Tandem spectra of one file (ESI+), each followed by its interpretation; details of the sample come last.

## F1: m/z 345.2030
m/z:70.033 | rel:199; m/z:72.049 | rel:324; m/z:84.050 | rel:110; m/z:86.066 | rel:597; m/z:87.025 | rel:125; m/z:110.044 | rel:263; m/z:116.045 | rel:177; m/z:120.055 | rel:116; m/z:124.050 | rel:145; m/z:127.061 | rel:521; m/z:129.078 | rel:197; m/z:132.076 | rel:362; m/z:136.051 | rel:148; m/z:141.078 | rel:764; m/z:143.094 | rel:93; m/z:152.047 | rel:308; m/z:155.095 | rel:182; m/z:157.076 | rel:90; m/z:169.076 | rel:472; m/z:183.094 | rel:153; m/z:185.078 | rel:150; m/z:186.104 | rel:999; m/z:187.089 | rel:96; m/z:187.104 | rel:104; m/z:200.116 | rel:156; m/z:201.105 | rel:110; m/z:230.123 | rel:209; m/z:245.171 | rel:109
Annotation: Low-mass fragments fit 157.076 C10H9N2+, 120.055 C6H6N3+. tR 136 s.

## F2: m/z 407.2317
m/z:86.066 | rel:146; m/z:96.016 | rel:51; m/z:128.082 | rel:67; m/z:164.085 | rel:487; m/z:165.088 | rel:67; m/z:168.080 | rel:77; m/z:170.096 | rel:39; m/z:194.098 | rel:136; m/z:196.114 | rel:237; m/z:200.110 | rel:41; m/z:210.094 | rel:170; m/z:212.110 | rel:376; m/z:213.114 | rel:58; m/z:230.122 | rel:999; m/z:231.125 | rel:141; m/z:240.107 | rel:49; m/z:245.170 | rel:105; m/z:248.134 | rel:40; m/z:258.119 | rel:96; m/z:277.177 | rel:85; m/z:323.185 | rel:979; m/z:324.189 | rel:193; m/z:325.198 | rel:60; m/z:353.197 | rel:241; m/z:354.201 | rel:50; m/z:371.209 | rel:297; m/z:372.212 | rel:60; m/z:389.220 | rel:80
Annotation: Mass differences fit 2 H2O to 371.209, 3 H2O to 353.197. Low-mass fragments fit 128.082 C5H10N3O+. tR 137 s.

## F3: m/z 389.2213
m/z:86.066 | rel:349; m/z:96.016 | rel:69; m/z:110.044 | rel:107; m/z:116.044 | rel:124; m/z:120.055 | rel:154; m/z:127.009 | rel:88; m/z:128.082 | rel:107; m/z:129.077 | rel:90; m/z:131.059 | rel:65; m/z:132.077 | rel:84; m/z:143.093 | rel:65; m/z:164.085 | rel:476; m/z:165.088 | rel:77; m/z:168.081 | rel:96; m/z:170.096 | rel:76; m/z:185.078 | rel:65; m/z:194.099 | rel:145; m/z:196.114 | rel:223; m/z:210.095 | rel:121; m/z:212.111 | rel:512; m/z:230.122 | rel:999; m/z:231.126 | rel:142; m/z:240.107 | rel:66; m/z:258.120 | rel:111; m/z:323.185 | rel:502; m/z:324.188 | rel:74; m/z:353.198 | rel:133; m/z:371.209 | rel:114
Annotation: Mass differences fit H2O to 371.209, 2 H2O to 353.198. Low-mass fragments fit 170.096 C12H12N+, 120.055 C6H6N3+. tR 139 s.

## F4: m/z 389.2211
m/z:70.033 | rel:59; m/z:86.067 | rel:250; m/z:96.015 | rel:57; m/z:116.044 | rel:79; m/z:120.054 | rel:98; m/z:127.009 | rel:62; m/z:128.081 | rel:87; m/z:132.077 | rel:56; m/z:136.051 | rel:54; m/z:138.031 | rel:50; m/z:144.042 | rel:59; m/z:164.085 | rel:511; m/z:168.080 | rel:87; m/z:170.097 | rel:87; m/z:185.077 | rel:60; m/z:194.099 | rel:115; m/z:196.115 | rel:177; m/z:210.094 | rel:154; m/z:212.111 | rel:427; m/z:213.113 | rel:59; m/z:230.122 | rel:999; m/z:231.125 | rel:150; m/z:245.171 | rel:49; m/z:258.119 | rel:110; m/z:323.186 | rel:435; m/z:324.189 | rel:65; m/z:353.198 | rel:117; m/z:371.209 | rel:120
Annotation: Mass differences fit H2O to 371.209, 2 H2O to 353.198. Low-mass fragments fit 170.097 C12H12N+, 128.081 C5H10N3O+. tR 141 s.

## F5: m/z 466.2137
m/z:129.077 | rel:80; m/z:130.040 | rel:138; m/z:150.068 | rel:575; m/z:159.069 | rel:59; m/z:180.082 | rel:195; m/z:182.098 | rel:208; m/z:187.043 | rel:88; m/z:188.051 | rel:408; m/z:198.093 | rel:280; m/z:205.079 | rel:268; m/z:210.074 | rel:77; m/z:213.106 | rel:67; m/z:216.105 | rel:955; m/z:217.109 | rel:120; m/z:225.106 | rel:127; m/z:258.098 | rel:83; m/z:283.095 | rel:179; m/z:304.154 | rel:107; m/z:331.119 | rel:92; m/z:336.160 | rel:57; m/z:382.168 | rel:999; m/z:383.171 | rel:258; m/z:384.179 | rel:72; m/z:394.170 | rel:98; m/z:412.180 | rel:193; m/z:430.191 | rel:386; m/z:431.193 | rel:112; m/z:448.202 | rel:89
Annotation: Mass differences fit 2 H2O to 430.191, 3 H2O to 412.180. tR 145 s.

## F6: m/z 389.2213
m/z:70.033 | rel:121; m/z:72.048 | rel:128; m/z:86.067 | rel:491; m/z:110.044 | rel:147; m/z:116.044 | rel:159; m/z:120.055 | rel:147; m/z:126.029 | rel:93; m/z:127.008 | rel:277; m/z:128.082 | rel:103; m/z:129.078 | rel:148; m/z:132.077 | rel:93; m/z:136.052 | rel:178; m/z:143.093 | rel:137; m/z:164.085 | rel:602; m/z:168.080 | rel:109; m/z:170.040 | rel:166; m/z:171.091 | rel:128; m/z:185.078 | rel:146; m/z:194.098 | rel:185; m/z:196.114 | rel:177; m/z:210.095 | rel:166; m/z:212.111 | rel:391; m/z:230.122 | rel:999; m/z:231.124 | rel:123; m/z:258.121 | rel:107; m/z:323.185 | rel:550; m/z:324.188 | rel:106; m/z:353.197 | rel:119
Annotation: Low-mass fragments fit 171.091 C11H11N2+, 128.082 C5H10N3O+. tR 146 s.

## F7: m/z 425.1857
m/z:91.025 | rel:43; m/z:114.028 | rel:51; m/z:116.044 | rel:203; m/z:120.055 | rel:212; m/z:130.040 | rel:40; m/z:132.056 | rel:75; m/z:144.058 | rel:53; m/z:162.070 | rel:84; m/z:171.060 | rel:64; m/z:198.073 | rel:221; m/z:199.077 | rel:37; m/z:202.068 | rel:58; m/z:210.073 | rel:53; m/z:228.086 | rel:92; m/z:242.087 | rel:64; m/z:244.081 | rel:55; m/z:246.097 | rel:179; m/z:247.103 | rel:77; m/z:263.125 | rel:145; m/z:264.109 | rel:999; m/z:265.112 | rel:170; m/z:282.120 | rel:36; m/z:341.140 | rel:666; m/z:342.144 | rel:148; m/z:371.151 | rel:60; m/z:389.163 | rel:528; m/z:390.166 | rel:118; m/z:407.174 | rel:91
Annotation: Mass differences fit 2 H2O to 389.163. Low-mass fragments fit 120.055 C6H6N3+. tR 146 s.

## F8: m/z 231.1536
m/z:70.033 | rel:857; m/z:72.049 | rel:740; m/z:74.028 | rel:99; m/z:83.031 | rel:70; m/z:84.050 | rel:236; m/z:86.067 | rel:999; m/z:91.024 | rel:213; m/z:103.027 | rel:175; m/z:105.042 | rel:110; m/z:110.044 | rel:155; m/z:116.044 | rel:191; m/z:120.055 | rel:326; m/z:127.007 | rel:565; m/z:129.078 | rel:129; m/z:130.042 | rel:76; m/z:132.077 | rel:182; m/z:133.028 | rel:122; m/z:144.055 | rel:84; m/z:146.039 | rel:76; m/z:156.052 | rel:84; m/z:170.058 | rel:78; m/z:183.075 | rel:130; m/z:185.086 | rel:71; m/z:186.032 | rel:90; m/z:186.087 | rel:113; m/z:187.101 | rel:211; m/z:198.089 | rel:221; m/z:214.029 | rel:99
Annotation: No confident match or formula. tR 147 s.

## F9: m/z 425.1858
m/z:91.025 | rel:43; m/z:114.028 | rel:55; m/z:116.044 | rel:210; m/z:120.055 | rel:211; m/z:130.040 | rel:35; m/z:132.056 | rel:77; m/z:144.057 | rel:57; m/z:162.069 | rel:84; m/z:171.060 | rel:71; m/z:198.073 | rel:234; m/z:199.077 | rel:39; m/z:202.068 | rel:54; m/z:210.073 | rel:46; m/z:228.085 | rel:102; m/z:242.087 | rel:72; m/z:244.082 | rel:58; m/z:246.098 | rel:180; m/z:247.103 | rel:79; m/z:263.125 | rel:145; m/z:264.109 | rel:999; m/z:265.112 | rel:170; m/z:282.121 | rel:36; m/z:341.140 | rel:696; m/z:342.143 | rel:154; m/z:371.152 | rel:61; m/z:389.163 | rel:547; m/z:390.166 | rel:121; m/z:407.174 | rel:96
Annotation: Mass differences fit 2 H2O to 389.163. Low-mass fragments fit 120.055 C6H6N3+. tR 148 s.

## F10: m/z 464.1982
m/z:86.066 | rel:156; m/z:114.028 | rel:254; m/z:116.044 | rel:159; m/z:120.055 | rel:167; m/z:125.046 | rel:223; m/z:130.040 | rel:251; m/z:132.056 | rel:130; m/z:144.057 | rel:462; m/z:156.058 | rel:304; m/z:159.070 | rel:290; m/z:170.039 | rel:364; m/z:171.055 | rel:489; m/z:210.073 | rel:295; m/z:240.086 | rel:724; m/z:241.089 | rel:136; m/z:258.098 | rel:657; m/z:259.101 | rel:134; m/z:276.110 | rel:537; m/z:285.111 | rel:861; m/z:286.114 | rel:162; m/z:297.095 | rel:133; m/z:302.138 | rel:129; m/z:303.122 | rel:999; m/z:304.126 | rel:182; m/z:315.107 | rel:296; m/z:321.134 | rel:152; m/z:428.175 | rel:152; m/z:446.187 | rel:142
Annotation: Mass differences fit H2O to 446.187, 2 H2O to 428.175. Low-mass fragments fit 120.055 C6H6N3+. tR 156 s.

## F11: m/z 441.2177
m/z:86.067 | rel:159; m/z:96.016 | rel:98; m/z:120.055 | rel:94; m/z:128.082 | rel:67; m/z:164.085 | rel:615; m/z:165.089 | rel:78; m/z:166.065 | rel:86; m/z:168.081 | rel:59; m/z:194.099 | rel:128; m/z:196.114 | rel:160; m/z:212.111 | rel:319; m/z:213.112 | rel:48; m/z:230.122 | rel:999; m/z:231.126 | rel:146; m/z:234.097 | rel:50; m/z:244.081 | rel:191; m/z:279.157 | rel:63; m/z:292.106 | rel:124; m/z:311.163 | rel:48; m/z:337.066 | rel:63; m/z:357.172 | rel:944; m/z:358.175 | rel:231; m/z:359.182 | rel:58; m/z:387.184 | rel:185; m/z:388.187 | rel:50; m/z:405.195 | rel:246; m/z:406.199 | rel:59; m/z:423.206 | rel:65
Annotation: Mass differences fit 2 H2O to 405.195, 3 H2O to 387.184. Low-mass fragments fit 120.055 C6H6N3+. tR 157 s.

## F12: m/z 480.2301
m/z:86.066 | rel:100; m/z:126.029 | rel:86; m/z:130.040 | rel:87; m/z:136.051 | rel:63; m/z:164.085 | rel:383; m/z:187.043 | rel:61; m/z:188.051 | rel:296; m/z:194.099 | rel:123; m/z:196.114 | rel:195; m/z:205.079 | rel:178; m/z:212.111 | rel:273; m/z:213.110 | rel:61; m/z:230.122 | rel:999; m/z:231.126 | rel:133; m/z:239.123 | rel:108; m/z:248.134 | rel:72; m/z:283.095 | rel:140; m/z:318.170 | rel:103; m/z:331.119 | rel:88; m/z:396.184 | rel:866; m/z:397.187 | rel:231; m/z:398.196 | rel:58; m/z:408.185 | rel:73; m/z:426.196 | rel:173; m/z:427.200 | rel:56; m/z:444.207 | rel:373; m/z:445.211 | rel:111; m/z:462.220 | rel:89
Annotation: Mass differences fit 2 H2O to 444.207, 3 H2O to 426.196. tR 158 s.

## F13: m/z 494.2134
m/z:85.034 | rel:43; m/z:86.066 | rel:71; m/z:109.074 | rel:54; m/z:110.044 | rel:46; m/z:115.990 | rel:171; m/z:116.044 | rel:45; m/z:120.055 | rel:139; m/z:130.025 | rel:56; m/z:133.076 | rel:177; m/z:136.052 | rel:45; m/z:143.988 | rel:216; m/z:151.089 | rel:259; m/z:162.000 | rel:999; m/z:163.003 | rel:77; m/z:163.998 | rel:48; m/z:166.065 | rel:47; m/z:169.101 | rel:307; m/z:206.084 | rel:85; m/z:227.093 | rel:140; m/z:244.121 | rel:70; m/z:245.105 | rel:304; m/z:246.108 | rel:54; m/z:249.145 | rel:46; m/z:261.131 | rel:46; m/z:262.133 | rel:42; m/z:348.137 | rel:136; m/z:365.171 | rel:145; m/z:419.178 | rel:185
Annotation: Mass differences fit C5H7NO3 to 365.171. Low-mass fragments fit 169.101 C13H13+, 133.076 C8H9N2+, 120.055 C6H6N3+. tR 161 s.

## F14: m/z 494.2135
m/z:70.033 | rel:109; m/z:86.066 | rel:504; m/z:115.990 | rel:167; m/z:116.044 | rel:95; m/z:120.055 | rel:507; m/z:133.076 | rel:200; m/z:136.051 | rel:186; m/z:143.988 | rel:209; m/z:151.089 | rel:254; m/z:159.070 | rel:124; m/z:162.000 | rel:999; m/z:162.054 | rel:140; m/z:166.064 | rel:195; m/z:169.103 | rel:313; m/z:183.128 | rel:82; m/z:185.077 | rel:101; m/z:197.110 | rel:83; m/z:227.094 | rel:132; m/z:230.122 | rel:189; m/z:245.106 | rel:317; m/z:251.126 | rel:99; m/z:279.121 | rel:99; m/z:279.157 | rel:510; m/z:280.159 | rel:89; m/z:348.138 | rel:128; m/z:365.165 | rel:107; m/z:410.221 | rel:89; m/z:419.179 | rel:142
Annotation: Mass differences fit C2H5NO2 to 419.179. Low-mass fragments fit 133.076 C8H9N2+. tR 166 s.

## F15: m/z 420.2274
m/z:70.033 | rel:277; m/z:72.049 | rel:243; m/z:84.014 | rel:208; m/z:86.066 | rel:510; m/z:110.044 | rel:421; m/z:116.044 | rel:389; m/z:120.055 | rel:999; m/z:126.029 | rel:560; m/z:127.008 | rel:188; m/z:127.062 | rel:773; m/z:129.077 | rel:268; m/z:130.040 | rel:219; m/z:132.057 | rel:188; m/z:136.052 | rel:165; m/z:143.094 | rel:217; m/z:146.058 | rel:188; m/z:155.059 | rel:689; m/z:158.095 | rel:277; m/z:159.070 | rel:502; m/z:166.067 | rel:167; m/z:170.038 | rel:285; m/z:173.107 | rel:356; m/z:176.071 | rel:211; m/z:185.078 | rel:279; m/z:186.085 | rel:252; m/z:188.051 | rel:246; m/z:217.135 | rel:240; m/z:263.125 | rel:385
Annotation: Low-mass fragments fit 173.107 C11H13N2+, 120.055 C6H6N3+. tR 168 s.

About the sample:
Sample origin: Coprinellus micaceus
MS platform: impact HD
Sample metadata: setting: wild collected, mushroom festival, rural; material: mushroom fruiting body tissue; extract: methanol
Project: Mount Pisgah Mushrooms 2019 Samples
